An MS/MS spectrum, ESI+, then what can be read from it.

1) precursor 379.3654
strong (>30%): 361.3567 [C24H45N2+ (H2O lost)] 379.3696 [precursor] 149.0226
medium (5-30%): 95.0617 [C5H7N2+] 308.1450
weak (<5%): 243.1049 319.1954 319.2223 101.0605 251.0806 249.0729 261.1473 214.9531 361.6654
Tentative composition C24H47N2O+. It comes off at 203 s.

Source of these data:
Organism: Rattus norvegicus
Study design: Plasma from obese breast cancer survivors in a clinical weight loss study (low carbohydrate or low fat diet) was profiled by LC-MS, alongside rat plasma and mammary fat pad tissue from a parallel weight loss model.
This injection: material: mammary gland fat pad; method: QTOF positive mode
Data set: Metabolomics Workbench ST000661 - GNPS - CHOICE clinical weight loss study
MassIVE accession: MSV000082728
